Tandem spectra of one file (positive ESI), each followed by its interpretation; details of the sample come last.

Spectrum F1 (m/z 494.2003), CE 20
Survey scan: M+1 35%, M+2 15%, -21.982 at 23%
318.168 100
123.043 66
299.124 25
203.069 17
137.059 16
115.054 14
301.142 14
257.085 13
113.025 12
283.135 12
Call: Best ion formula, uncertain: C24H32NO10+. Confidence 0.57. Eluted at 7.9 min.
Assigned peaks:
  115.054 C9H7+
  123.043 C7H7O2+
  137.059 C8H9O2+
  203.069 C12H11O3+
  257.085 C8H17O9+
  283.135 C21H17N+•
  301.142 C18H21O4+ loss of C6H11NO6
  318.168 C18H24NO4+ loss of C6H8O6

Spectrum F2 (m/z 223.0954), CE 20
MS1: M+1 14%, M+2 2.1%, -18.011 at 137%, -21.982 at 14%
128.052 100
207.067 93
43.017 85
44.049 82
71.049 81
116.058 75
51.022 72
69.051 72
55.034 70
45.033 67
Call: Best ion formula, uncertain: C12H15O4+. Eluted at 8.0 min.

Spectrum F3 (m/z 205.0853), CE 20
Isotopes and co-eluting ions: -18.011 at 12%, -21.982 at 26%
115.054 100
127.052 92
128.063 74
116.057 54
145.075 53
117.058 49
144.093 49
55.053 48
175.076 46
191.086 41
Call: Best ion formula, uncertain: C12H13O3+. This scan alone may not settle the call. Eluted at 7.9 min.

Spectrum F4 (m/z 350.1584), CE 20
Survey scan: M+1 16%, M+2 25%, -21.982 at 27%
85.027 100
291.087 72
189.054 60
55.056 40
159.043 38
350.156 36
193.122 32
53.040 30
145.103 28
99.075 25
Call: Best ion formula, uncertain: C18H24NO6+. This scan alone may not settle the call. Eluted at 7.9 min.

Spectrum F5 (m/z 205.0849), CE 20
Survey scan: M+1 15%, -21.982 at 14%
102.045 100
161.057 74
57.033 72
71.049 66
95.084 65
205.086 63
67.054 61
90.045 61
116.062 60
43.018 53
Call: Best ion formula, uncertain: C12H13O3+. Eluted at 7.9 min.

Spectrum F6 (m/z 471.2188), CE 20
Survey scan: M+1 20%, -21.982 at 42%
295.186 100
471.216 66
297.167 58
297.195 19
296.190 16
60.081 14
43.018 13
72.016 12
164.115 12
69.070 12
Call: By mass alone: 69.070 C5H9+, 60.081 C3H10N+, 43.018 C2H3O+. Eluted at 7.9 min.

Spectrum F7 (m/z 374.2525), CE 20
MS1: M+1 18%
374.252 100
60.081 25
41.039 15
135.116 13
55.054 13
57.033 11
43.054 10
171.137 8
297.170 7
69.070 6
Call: Best ion formula, uncertain: C19H36NO6+. This scan alone may not settle the call. Confidence 0.78. Eluted at 7.9 min.
Assigned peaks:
  41.039 C3H5+
  43.054 C3H7+
  55.054 C4H7+
  57.033 C3H5O+
  60.081 C3H10N+
  69.070 C5H9+
  135.116 C10H15+
  171.137 C10H19O2+
  374.252 C19H36NO6+ precursor

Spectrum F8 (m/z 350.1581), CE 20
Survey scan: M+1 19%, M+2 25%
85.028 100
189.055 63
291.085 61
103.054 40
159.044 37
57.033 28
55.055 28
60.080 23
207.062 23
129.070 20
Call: Best ion formula, uncertain: C18H24NO6+. Confidence 0.72. Eluted at 7.9 min.
Assigned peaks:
  55.055 C4H7+
  57.033 C3H5O+
  60.080 C3H10N+
  85.028 C4H5O2+
  103.054 C8H7+
  129.070 C10H9+
  159.044 C10H7O2+ loss of C8H17NO4
  291.085 C15H15O6+ loss of C3H9N

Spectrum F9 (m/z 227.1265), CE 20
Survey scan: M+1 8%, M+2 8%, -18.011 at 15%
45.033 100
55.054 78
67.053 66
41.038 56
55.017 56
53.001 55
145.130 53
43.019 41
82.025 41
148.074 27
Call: Best ion formula, uncertain: C12H19O4+. May be an in-source fragment. Confidence 0.84. Eluted at 7.9 min.
Assigned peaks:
  41.038 C3H5+ loss of C9H14O4
  45.033 C2H5O+ loss of C10H14O3
  53.001 C3HO+ loss of C9H18O3
  55.017 C3H3O+ loss of C9H16O3
  55.054 C4H7+ loss of C8H12O4

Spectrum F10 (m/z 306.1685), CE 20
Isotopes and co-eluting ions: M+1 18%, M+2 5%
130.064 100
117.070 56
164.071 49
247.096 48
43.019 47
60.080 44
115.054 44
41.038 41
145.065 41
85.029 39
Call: Best ion formula, uncertain: C17H24NO4+. Confidence 0.81. Eluted at 7.9 min.
Assigned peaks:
  41.038 C3H5+
  60.080 C3H10N+
  85.029 C4H5O2+
  115.054 C9H7+ loss of C8H17NO4
  117.070 C9H9+ loss of C8H15NO4
  130.064 C9H8N+ loss of C8H16O4
  164.071 C9H10NO2+ loss of C8H14O2
  247.096 C14H15O4+ loss of C3H9N

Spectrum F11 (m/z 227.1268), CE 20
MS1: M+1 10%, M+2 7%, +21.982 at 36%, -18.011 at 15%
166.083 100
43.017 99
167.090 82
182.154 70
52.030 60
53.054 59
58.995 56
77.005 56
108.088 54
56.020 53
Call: Best ion formula, uncertain: C12H19O4+. Much of the strong signal is not assigned to this ion. Eluted at 7.9 min.

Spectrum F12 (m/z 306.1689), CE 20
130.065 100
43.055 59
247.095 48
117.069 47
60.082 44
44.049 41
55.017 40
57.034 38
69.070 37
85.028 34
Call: Best ion formula, uncertain: C17H24NO4+. Eluted at 7.9 min.

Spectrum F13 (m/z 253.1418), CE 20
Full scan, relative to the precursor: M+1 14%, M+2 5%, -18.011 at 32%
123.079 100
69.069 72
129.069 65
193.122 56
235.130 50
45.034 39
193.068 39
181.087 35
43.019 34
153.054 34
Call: Mass differences fit H2O to 235.130, C2H4O2 to 193.122. By mass alone: 69.069 C5H9+, 45.034 C2H5O+. Eluted at 7.9 min.

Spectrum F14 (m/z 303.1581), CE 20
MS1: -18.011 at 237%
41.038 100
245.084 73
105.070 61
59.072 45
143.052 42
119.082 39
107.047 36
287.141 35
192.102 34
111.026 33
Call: By mass alone: 41.038 C3H5+. Eluted at 7.9 min.

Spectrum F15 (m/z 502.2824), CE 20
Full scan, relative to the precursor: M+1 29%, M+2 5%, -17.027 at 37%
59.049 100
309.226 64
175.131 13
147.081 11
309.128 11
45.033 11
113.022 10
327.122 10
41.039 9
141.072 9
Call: By mass alone: 59.049 C3H7O+, 45.033 C2H5O+, 41.039 C3H5+. Eluted at 7.9 min.

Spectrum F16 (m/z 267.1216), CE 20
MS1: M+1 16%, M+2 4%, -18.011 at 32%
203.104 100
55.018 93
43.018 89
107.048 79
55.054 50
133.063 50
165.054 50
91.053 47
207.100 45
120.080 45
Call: Mass differences fit C2H4O2 to 207.100. By mass alone: 120.080 C8H10N+, 55.054 C4H7+, 55.018 C3H3O+, 43.018 C2H3O+. Often a marker: 120.080 (phenylalanine immonium); isomers are possible. Eluted at 7.9 min.

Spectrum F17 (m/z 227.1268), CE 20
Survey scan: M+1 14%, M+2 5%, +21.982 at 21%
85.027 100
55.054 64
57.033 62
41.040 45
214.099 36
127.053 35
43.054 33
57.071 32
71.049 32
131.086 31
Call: Best ion formula, uncertain: C12H19O4+. Eluted at 7.9 min.

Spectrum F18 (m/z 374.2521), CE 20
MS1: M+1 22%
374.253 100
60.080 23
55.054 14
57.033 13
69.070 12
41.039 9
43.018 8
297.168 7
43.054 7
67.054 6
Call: Best ion formula, uncertain: C19H36NO6+. Confidence 0.62. Eluted at 7.9 min.
Assigned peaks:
  41.039 C3H5+
  43.018 C2H3O+
  43.054 C3H7+
  55.054 C4H7+
  57.033 C3H5O+
  60.080 C3H10N+
  67.054 C5H7+
  69.070 C5H9+
  297.168 C16H25O5+ loss of C3H11NO
  374.253 C19H36NO6+ precursor
Candidates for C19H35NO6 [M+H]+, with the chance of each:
  Dodecanedioylcarnitine, C[N+](C)(C)C(CCC(=O)[O-])OC(=O)CCCCCCCCCCC(=O)O (0.17)
  something else (0.83)

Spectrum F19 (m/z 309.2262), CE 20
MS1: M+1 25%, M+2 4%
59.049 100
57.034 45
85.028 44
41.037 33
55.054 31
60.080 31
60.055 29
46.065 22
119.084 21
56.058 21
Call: By mass alone: 85.028 C4H5O2+, 60.080 C3H10N+, 59.049 C3H7O+, 57.034 C3H5O+, 55.054 C4H7+, 46.065 C2H8N+. Often a marker: 85.028 (the acylcarnitine marker); isomers are possible. Eluted at 8.0 min.

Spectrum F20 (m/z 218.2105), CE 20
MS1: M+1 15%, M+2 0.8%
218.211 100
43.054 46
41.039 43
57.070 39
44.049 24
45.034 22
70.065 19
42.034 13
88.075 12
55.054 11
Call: Likely formula C12H27NO2 ([M+H]+, ion C12H28NO2+). Likely class: Organonitrogen compounds. Confidence 0.89. Eluted at 7.9 min.
Assigned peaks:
  41.039 C3H5+ loss of C9H23NO2
  42.034 C2H4N+ loss of C10H24O2
  43.054 C3H7+ loss of C9H21NO2
  44.049 C2H6N+ loss of C10H22O2
  45.034 C2H5O+ loss of C10H23NO
  55.054 C4H7+ loss of C8H21NO2
  57.070 C4H9+ loss of C8H19NO2
  70.065 C4H8N+ loss of C8H20O2
  88.075 C4H10NO+ loss of C8H18O
  218.211 C12H28NO2+ precursor
Candidates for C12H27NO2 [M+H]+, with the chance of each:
  2-[2-hydroxyethyl(octyl)amino]ethanol, CCCCCCCCN(CCO)CCO (0.30)
  something else (0.70)

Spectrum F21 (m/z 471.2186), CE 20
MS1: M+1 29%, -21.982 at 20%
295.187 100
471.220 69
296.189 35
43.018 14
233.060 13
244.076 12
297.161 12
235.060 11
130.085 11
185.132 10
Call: Mass differences fit C6H8O6 to 295.187. By mass alone: 130.085 C6H12NO2+, 43.018 C2H3O+. Eluted at 8.0 min.

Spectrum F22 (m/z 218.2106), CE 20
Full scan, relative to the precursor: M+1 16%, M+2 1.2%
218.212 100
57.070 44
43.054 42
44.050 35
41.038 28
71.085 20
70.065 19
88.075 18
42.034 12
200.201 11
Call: Likely formula C12H27NO2 ([M+H]+, ion C12H28NO2+). Confidence 0.88. Eluted at 7.9 min.
Assigned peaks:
  41.038 C3H5+ loss of C9H23NO2
  42.034 C2H4N+ loss of C10H24O2
  43.054 C3H7+ loss of C9H21NO2
  44.050 C2H6N+ loss of C10H22O2
  57.070 C4H9+ loss of C8H19NO2
  70.065 C4H8N+ loss of C8H20O2
  71.085 C5H11+ loss of C7H17NO2
  88.075 C4H10NO+ loss of C8H18O
  200.201 C12H26NO+ loss of H2O
  218.212 C12H28NO2+ precursor
Candidates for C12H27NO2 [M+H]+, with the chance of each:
  2-[2-hydroxyethyl(octyl)amino]ethanol, CCCCCCCCN(CCO)CCO (0.30)
  something else (0.70)

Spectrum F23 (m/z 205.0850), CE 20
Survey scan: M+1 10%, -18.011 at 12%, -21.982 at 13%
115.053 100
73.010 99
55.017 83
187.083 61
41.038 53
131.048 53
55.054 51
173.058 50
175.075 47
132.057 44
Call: Best ion formula, uncertain: C12H13O3+. Confidence 0.68. Eluted at 7.9 min.
Assigned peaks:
  41.038 C3H5+ loss of C9H8O3
  55.017 C3H3O+ loss of C9H10O2
  55.054 C4H7+ loss of C8H6O3
  115.053 C9H7+ loss of C3H6O3
  131.048 C9H7O+ loss of C3H6O2
  132.057 C9H8O+•
  173.058 C11H9O2+ loss of CH4O
  175.075 C11H11O2+ loss of CH2O

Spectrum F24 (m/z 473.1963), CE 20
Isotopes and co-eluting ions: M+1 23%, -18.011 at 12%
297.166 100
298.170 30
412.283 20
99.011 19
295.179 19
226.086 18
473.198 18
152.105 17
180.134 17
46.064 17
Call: Mass differences fit C6H8O6 to 297.166. Eluted at 7.9 min.

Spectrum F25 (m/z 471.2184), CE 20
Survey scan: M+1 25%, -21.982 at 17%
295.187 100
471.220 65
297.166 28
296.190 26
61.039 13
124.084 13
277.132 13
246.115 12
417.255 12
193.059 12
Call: Mass differences fit C6H8O6 to 295.187. Eluted at 7.9 min.

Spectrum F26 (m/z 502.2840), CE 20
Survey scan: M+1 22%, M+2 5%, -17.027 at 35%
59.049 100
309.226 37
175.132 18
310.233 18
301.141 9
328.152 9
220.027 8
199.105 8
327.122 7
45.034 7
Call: By mass alone: 59.049 C3H7O+. Eluted at 7.9 min.

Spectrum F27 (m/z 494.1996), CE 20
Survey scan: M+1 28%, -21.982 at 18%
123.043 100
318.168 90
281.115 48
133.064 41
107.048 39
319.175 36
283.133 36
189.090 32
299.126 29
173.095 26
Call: Best ion formula, uncertain: C24H32NO10+. Confidence 0.66. Eluted at 7.9 min.
Assigned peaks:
  107.048 C7H7O+
  123.043 C7H7O2+
  133.064 C9H9O+
  173.095 C12H13O+
  189.090 C12H13O2+
  281.115 C18H17O3+
  283.133 C21H17N+•
  299.126 C18H19O4+ loss of C6H13NO6
  318.168 C18H24NO4+ loss of C6H8O6

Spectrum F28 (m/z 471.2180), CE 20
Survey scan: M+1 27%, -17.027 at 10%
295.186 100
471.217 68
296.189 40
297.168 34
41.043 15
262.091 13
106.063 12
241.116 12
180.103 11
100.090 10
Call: Mass differences fit C6H8O6 to 295.186. Eluted at 7.9 min.

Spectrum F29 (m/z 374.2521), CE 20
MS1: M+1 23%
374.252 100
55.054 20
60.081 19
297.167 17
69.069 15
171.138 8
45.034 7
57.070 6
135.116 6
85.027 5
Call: Best ion formula, uncertain: C19H36NO6+. Confidence 0.57. Eluted at 7.9 min.
Assigned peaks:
  45.034 C2H5O+
  55.054 C4H7+
  57.070 C4H9+
  60.081 C3H10N+
  69.069 C5H9+
  85.027 C4H5O2+
  135.116 C10H15+
  171.138 C10H19O2+
  374.252 C19H36NO6+ precursor

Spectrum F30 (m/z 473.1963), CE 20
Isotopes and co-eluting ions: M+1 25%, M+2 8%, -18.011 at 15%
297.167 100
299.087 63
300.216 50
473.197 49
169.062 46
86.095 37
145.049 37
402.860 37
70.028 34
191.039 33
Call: By mass alone: 145.049 C6H9O4+, 70.028 C3H4NO+. Eluted at 7.9 min.

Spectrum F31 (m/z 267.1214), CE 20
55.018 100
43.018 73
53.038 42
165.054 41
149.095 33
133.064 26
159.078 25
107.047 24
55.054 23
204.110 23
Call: By mass alone: 149.095 C10H13O+, 55.054 C4H7+, 55.018 C3H3O+, 53.038 C4H5+, 43.018 C2H3O+. The spectrum may be mixed. Eluted at 7.9 min.

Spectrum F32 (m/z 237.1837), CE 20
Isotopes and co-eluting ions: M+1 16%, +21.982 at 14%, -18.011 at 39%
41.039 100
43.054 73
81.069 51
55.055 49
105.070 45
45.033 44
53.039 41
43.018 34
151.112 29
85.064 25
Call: By mass alone: 85.064 C5H9O+, 81.069 C6H9+, 53.039 C4H5+, 45.033 C2H5O+, 43.054 C3H7+, 43.018 C2H3O+, 41.039 C3H5+. Eluted at 7.9 min.

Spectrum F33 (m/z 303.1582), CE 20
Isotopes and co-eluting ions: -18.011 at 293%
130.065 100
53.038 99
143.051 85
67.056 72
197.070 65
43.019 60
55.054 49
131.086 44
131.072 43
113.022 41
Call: By mass alone: 113.022 C5H5O3+, 55.054 C4H7+, 53.038 C4H5+. Eluted at 7.9 min.

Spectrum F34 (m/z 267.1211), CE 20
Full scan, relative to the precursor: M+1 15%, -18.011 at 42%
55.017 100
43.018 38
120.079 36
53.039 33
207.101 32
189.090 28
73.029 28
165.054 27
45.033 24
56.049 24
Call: Mass differences fit C2H4O2 to 207.101. By mass alone: 56.049 C3H6N+, 55.017 C3H3O+, 45.033 C2H5O+, 43.018 C2H3O+. Eluted at 7.9 min.

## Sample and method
Source: Homo sapiens
MS platform: Bruker TIMS tof MS
Extract: FASP residue (concentrate)
Material: urine
Sample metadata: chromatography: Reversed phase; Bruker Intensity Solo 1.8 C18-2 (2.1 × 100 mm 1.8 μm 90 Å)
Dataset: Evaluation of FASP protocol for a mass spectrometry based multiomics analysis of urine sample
